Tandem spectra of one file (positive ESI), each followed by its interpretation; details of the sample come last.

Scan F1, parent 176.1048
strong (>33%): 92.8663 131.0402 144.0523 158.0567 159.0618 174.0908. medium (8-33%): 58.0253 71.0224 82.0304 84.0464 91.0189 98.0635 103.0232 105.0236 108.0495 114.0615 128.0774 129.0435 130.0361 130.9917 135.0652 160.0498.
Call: Fragments with one fitting formula: 135.0652 C5H11O4+. Observed at 0.3 min.

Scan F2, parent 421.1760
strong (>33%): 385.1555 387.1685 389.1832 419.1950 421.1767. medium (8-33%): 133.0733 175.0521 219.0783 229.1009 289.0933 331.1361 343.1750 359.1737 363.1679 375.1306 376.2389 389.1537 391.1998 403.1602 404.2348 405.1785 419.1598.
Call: Best ion formula, uncertain: C24H25N2O5+. This scan alone may not settle the call. Observed at 0.6 min.

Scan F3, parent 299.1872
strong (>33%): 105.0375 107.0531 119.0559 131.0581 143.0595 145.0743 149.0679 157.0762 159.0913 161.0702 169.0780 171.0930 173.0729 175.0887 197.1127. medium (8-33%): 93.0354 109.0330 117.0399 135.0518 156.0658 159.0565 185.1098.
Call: Fragments with one fitting formula: 157.0762 C10H9N2+. Observed at 1.3 min.

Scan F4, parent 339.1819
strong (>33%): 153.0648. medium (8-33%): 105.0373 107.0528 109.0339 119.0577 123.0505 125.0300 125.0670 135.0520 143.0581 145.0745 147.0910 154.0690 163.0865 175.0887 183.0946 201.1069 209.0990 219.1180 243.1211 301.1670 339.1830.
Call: Unknown. Observed at 1.4 min.

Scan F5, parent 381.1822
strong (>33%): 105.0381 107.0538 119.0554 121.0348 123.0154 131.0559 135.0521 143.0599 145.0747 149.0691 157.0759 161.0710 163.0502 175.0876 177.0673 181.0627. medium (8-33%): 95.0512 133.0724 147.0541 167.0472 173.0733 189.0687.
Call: Fragments with one fitting formula: 157.0759 C10H9N2+, 143.0599 C9H7N2+. Observed at 1.4 min.

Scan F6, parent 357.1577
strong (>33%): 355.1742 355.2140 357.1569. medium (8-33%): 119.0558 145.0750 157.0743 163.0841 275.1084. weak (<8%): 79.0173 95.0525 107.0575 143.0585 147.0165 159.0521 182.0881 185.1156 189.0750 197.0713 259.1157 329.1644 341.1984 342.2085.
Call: Fragments with one fitting formula: 79.0173 C5H3O+. Observed at 2.0 min.

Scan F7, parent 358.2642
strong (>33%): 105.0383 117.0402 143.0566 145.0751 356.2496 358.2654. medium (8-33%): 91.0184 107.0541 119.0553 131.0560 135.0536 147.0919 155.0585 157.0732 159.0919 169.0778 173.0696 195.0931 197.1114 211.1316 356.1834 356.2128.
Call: No confident match or formula. Observed at 2.4 min.

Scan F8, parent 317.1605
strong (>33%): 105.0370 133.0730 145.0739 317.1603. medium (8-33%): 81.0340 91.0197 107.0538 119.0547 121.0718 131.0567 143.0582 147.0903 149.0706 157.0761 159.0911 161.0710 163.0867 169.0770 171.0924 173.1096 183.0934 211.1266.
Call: Fragments with one fitting formula: 157.0761 C10H9N2+, 81.0340 C5H5O+. Observed at 2.7 min.

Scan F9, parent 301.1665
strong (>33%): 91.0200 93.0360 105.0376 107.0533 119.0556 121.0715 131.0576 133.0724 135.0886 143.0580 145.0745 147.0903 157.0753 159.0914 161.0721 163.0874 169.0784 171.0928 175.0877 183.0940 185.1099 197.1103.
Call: Unknown. Observed at 3.1 min.

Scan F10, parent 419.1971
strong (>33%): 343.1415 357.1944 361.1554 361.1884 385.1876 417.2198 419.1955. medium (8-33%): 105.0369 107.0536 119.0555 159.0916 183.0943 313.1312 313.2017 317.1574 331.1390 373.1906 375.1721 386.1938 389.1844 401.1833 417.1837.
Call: Best ion formula, uncertain: C25H27N2O4+. Observed at 3.1 min.

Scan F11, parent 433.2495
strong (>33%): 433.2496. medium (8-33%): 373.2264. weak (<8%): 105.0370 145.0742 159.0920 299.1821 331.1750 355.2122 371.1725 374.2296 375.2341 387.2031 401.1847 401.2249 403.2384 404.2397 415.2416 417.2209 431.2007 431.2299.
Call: Mass differences fit C2H4O2 to 373.2264. Tentative formulas, best first: C27H33N2O3+ (24% of fragment height). Observed at 3.6 min.

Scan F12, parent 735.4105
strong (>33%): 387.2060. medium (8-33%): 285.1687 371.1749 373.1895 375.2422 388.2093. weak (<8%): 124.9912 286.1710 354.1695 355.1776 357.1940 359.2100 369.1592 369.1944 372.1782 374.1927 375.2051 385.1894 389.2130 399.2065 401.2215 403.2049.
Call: Tentative formulas, best first: C35H63N2O12S+ (100% of fragment height). Observed at 3.9 min.

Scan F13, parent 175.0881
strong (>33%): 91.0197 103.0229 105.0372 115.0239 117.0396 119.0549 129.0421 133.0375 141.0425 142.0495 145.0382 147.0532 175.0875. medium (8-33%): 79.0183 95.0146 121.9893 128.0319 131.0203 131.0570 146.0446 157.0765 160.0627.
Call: Mass differences fit H2O to 157.0765. Fragments with one fitting formula: 157.0765 C10H9N2+, 79.0183 C5H3O+. Observed at 4.5 min.

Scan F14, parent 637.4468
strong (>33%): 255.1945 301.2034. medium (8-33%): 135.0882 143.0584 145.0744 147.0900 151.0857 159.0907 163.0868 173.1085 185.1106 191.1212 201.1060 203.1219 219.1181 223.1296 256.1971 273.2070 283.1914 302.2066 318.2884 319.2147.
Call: Best ion formula, uncertain: C40H61O6+. Observed at 4.7 min.

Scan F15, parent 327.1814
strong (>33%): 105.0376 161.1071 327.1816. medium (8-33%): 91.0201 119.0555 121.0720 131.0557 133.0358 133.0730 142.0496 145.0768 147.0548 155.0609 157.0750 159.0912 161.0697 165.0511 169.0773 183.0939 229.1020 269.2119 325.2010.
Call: Fragments with one fitting formula: 161.1071 C10H13N2+, 155.0609 C10H7N2+, 147.0548 C8H7N2O+. Observed at 4.9 min.

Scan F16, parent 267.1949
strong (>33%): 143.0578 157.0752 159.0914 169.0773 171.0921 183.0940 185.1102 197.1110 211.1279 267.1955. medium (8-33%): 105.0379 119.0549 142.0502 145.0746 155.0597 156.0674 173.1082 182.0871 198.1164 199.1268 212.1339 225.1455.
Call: Unknown. Observed at 5.0 min.

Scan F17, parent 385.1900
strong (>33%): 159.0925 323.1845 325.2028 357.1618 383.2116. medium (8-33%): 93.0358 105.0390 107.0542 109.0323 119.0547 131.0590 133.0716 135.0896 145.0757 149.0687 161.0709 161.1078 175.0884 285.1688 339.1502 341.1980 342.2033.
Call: Fragments with one fitting formula: 161.1078 C10H13N2+. Observed at 5.2 min.

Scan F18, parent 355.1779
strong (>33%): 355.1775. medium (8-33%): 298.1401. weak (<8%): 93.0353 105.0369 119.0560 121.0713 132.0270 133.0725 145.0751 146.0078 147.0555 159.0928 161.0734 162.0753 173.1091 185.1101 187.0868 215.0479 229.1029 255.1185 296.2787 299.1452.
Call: Unassigned. Observed at 5.5 min.

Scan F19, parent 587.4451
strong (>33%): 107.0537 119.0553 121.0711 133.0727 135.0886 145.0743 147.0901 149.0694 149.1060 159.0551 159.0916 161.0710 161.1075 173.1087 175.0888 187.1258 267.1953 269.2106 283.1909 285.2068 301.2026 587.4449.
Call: Fragments with one fitting formula: 161.1075 C10H13N2+. Observed at 5.6 min.

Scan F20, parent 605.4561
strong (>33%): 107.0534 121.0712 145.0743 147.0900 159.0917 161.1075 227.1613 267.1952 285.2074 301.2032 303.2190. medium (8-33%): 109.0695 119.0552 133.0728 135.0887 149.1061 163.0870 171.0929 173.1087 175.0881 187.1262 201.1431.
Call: Fragments with one fitting formula: 161.1075 C10H13N2+. Observed at 5.6 min.

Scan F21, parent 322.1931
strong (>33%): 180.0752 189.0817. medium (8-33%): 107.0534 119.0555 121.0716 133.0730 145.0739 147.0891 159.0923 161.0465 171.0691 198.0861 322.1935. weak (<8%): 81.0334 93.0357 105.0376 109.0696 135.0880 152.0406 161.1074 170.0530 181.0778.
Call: Fragments with one fitting formula: 161.1074 C10H13N2+, 81.0334 C5H5O+. Observed at 5.7 min.

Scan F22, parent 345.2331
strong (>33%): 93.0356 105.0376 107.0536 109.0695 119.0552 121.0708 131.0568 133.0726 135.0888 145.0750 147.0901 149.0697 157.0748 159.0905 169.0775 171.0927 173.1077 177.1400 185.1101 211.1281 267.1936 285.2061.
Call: Not annotated. Observed at 5.7 min.

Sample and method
Sample origin: Sarcophyton glaucum
Instrument: maXis
Material: soft coral crude extract
Method: C18 reverse phase, ESI positive, maXis
Strain: S. glaucum clade D
Latitude and longitude as deposited: 7.70 N, 134.56 E
Extract: dichloromethane-methanol (1:1)
Data set: Sarcophyton coral samples from Palau
